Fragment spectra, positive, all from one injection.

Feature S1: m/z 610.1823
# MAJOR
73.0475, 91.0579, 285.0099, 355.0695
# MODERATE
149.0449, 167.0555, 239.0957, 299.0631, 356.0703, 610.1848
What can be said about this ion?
Reads as siloxane background ion. (p = 0.95). Retention 8.7 min.

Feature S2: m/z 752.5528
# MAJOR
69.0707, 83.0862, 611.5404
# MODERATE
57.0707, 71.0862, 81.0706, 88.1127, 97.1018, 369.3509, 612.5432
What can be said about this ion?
A weak lead: LPE 38:5, C43H78NO7P, [M+H]+. This scan alone may not settle the call. (p = 0.65). Retention 8.7 min.
Peak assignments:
- m/z 57.0707 C4H9+
- m/z 69.0707 C5H9+
- m/z 71.0862 C5H11+
- m/z 81.0706 C6H9+
- m/z 83.0862 C6H11+
- m/z 88.1127 C5H14N+
- m/z 97.1018 C7H13+
- m/z 369.3509 C27H45+
- m/z 611.5404 C41H71O3+

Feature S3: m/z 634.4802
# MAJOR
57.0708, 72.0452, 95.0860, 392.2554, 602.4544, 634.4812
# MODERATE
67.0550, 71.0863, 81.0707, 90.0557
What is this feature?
Formula candidates: C34H69NO7P+, score 0.68. Top candidate: [M+H]+ of C34H68NO7P. If C34H69NO7P+: assigned ions: 602.4544 C33H65NO6P+, 392.2554 C19H39NO5P+, 95.0860 C7H11+, 90.0557 C3H8NO2+, 81.0707 C6H9+, 72.0452 C3H6NO+, 71.0863 C5H11+, 67.0550 C5H7+, 57.0708 C4H9+. Neutral losses: CH4O to 602.4544. Retention 8.8 min.

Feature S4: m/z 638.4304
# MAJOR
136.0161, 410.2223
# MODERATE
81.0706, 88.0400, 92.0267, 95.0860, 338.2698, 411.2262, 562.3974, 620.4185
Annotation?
Low-mass fragments fit 95.0860 C7H11+, 88.0400 C3H6NO2+, 81.0706 C6H9+. Retention 8.8 min.

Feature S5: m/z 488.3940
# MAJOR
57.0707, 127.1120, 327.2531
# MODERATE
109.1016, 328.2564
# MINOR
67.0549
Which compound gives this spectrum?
Best ion formula, uncertain: C27H54NO6+. Retention 8.8 min.
Peak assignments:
- m/z 57.0707 C4H9+
- m/z 67.0549 C5H7+
- m/z 109.1016 C8H13+
- m/z 127.1120 C8H15O+
- m/z 327.2531 C19H35O4+

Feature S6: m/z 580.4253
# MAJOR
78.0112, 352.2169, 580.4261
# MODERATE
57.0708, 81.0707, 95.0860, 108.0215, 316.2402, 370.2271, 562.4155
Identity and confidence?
Neutral losses: H2O to 562.4155. Low-mass fragments fit 95.0860 C7H11+, 81.0707 C6H9+, 57.0708 C4H9+. Retention 8.8 min.

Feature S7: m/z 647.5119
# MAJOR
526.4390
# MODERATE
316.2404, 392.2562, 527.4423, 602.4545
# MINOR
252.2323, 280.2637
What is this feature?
Formula candidates: C35H72N2O6P+, score 0.14. Neutral losses: C2H7N to 602.4545. Retention 8.8 min.

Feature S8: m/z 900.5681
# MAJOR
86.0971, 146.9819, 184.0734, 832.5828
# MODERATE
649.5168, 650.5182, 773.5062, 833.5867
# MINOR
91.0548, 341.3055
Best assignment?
Low-mass fragments fit 91.0548 C7H7+, 86.0971 C5H12N+. Retention 8.8 min.

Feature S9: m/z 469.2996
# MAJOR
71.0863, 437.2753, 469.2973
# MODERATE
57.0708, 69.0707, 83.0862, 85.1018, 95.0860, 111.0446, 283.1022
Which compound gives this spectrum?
Neutral losses: CH4O to 437.2753. Low-mass fragments fit 95.0860 C7H11+, 85.1018 C6H13+, 83.0862 C6H11+, 71.0863 C5H11+, 69.0707 C5H9+, 57.0708 C4H9+. Retention 8.8 min.

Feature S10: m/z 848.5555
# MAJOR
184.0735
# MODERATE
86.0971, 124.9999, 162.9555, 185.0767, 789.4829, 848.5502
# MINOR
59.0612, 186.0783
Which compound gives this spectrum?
Likely the lipid PC 38:4 (C46H84NO8P, [M+K]+). This ion alone may not settle the call. (p = 0.86). Retention 8.8 min.
Peak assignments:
- m/z 86.0971 C5H12N+
- m/z 162.9555 C2H5KO4P+
- m/z 789.4829 C43H75KO8P+
- m/z 848.5502 C46H84KNO8P+ (precursor)

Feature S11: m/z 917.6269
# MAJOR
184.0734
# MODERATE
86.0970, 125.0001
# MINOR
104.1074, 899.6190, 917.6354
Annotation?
Best ion formula, uncertain: C48H90N2O12P+. This scan alone may not settle the call. (p = 0.77). Retention 8.8 min.
Peak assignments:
- m/z 86.0970 C5H12N+
- m/z 104.1074 C5H14NO+
- m/z 125.0001 C2H6O4P+
- m/z 899.6190 C48H88N2O11P+
- m/z 917.6354 C48H90N2O12P+ (precursor)

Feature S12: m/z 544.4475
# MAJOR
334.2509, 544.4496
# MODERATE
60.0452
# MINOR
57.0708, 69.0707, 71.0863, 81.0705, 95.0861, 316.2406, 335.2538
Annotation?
Formula candidates: C31H63NO4P+, score 0.23. Low-mass fragments fit 95.0861 C7H11+, 81.0705 C6H9+, 71.0863 C5H11+, 69.0707 C5H9+, 60.0452 C2H6NO+, 57.0708 C4H9+. Retention 8.9 min.

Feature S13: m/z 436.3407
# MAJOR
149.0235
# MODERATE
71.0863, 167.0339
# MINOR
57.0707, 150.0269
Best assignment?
Likely formula C26H42O4 ([M+NH4]+, ion C26H46NO4+). (p = 0.93). Retention 8.9 min.
Peak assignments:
- m/z 57.0707 C4H9+
- m/z 71.0863 C5H11+
- m/z 149.0235 C8H5O3+
- m/z 167.0339 C8H7O4+
Ranked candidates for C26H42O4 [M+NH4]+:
- Dinonyl phthalate, CCCCCCCCCOC(=O)c1ccccc1C(=O)OCCCCCCCCC 0.11
- Octyl decyl phthalate, CCCCCCCCCCOC(=O)c1ccccc1C(=O)OCCCCCCCC 0.05
- 1-O-heptyl 2-O-undecyl benzene-1,2-dicarboxylate, CCCCCCCCCCCOC(=O)c1ccccc1C(=O)OCCCCCCC 0.04
- bis(2-ethylheptyl) benzene-1,2-dicarboxylate, CCCCCC(CC)COC(=O)c1ccccc1C(=O)OCC(CC)CCCCC 0.03
- none of these 0.77

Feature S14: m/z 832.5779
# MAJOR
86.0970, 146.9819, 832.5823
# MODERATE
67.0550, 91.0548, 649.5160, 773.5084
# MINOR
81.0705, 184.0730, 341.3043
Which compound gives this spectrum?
Likely formula C46H84NO8P ([M+Na]+, ion C46H84NNaO8P+). Class: Glycerophospholipids. (p = 0.85). Retention 8.9 min.
Peak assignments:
- m/z 67.0550 C5H7+
- m/z 81.0705 C6H9+
- m/z 86.0970 C5H12N+
- m/z 91.0548 C7H7+
- m/z 146.9819 C2H5NaO4P+
- m/z 341.3043 C21H41O3+
- m/z 773.5084 C43H75NaO8P+
- m/z 832.5823 C46H84NNaO8P+ (precursor)

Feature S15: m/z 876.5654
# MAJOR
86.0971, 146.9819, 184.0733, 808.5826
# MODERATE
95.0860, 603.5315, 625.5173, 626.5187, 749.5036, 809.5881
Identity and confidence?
Low-mass fragments fit 95.0860 C7H11+, 86.0971 C5H12N+. Retention 8.9 min.

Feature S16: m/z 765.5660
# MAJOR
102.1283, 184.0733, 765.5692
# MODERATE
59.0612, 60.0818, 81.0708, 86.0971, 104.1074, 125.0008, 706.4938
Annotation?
Neutral losses: C3H9N to 706.4938. Low-mass fragments fit 104.1074 C5H14NO+, 102.1283 C6H16N+, 86.0971 C5H12N+, 81.0708 C6H9+, 60.0818 C3H10N+, 59.0612 C2H7N2+. Retention 8.9 min.

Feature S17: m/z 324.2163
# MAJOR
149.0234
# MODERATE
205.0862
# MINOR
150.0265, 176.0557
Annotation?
[M+NH4]+ of C18H26O4; a weak lead is 2-O-(3-methylbutyl) 1-O-pentyl benzene-1,2-dicarboxylate, CCCCCOC(=O)c1ccccc1C(=O)OCCC(C)C or something close to it. Class: Benzene and substituted derivatives. (p = 0.51). Retention 8.9 min.
Peak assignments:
- m/z 149.0234 C8H5O3+

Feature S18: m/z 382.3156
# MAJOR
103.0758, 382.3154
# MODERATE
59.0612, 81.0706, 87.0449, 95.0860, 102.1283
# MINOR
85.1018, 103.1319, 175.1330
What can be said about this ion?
Low-mass fragments fit 102.1283 C6H16N+, 95.0860 C7H11+, 87.0449 C4H7O2+, 85.1018 C6H13+, 81.0706 C6H9+, 59.0612 C2H7N2+. Retention 8.9 min.

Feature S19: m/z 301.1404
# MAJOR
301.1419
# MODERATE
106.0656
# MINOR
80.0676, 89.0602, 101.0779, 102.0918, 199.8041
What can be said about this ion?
Ion formula C16H22NaO4+; adduct and structure open. Possibly formed in the source. Retention 8.9 min.

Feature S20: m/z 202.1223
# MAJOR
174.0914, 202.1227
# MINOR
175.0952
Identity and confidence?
Tentatively 6-ethoxy-2,4-dimethylquinoline, CCOc1ccc2nc(C)cc(C)c2c1 (C13H15NO, [M+H]+). (p = 0.66). Retention 9.0 min.
Peak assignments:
- m/z 174.0914 C11H12NO+
- m/z 202.1227 C13H16NO+ (precursor)
Ranked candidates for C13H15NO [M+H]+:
- 6-ethoxy-2,4-dimethylquinoline, CCOc1ccc2nc(C)cc(C)c2c1 0.66
- none of these 0.34

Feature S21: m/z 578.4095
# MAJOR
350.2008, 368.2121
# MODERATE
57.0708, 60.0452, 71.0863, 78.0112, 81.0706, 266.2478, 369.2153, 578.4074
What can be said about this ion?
Low-mass fragments fit 81.0706 C6H9+, 71.0863 C5H11+, 60.0452 C2H6NO+, 57.0708 C4H9+. Retention 9.0 min.

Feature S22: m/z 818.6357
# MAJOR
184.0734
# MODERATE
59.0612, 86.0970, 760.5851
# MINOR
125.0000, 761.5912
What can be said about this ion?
Low-mass fragments fit 86.0970 C5H12N+, 59.0612 C2H7N2+. Retention 9.0 min.

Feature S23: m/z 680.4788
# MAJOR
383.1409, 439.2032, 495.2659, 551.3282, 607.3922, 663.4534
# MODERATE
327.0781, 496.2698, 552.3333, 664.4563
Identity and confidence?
[M+NH4]+ of C42H63O4P, probably Tris(2,4-di-tert-butylphenyl)phosphate, CC(C)(C)c1ccc(OP(=O)(Oc2ccc(C(C)(C)C)cc2C(C)(C)C)Oc2ccc(C(C)(C)C)cc2C(C)(C)C)c(C(C)(C)C)c1. Class: Organic phosphoric acids and derivatives. (p = 0.85). Retention 9.0 min.
Peak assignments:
- m/z 327.0781 C18H16O4P+
- m/z 383.1409 C22H24O4P+
- m/z 439.2032 C26H32O4P+
- m/z 495.2659 C30H40O4P+
- m/z 551.3282 C34H48O4P+
- m/z 607.3922 C38H56O4P+
- m/z 663.4534 C42H64O4P+
Ranked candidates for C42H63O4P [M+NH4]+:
- Tris(2,4-di-tert-butylphenyl)phosphate, CC(C)(C)c1ccc(OP(=O)(Oc2ccc(C(C)(C)C)cc2C(C)(C)C)Oc2ccc(C(C)(C)C)cc2C(C)(C)C)c(C(C)(C)C)c1 0.85
- none of these 0.15

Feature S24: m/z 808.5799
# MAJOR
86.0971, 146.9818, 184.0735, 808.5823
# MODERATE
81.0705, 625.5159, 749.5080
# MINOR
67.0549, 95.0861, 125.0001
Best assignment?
Best ion formula, uncertain: C44H84NNaO8P+. Class: Glycerophospholipids. (p = 0.77). Retention 9.0 min.
Peak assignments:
- m/z 67.0549 C5H7+
- m/z 81.0705 C6H9+
- m/z 86.0971 C5H12N+
- m/z 95.0861 C7H11+
- m/z 146.9818 C2H5NaO4P+
- m/z 749.5080 C41H75NaO8P+
- m/z 808.5823 C44H84NNaO8P+ (precursor)

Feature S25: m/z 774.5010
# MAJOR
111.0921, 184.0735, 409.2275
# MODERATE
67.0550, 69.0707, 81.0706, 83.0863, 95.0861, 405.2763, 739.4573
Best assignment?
Low-mass fragments fit 111.0921 C6H11N2+, 95.0861 C7H11+, 83.0863 C6H11+, 81.0706 C6H9+, 69.0707 C5H9+, 67.0550 C5H7+. Retention 9.0 min.

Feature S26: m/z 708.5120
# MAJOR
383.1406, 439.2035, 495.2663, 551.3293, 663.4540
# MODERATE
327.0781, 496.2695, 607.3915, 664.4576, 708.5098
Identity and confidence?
Neutral losses: C2H7N to 663.4540. Retention 9.1 min.

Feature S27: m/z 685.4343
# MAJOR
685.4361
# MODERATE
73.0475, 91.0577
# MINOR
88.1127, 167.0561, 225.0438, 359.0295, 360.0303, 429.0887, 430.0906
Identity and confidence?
Reads as siloxane background ion. This scan alone may not settle the call. (p = 0.93). Retention 9.1 min.

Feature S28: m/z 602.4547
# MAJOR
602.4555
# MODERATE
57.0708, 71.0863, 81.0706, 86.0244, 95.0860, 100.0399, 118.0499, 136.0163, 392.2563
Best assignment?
Formula candidates: C33H65NO6P+, score 0.50. If C33H65NO6P+: assigned ions: 392.2563 C19H39NO5P+, 136.0163 C3H7NO3P+, 118.0499 C4H8NO3+, 100.0399 C4H6NO2+, 95.0860 C7H11+, 86.0244 C3H4NO2+, 81.0706 C6H9+, 71.0863 C5H11+, 57.0708 C4H9+. Retention 9.1 min.

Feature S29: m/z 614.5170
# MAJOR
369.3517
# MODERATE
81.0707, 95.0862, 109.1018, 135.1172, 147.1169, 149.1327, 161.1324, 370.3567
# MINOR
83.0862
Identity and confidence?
Likely formula C39H64O4 ([M+NH4]+, ion C39H68NO4+). Class: Steroids and steroid derivatives. (p = 0.86). Retention 9.1 min.
Peak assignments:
- m/z 81.0707 C6H9+
- m/z 83.0862 C6H11+
- m/z 95.0862 C7H11+
- m/z 109.1018 C8H13+
- m/z 135.1172 C10H15+
- m/z 147.1169 C11H15+
- m/z 149.1327 C11H17+
- m/z 161.1324 C12H17+
- m/z 369.3517 C27H45+

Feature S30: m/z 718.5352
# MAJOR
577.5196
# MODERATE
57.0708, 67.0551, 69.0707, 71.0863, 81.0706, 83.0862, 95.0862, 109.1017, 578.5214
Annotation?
Best ion formula, uncertain: C39H77NO8P+. Class: Glycerophospholipids. This scan alone may not settle the call. (p = 0.87). Retention 9.1 min.
Peak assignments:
- m/z 57.0708 C4H9+
- m/z 67.0551 C5H7+
- m/z 69.0707 C5H9+
- m/z 71.0863 C5H11+
- m/z 81.0706 C6H9+
- m/z 83.0862 C6H11+
- m/z 95.0862 C7H11+
- m/z 109.1017 C8H13+
- m/z 577.5196 C37H69O4+

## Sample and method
Source: Homo sapiens
Run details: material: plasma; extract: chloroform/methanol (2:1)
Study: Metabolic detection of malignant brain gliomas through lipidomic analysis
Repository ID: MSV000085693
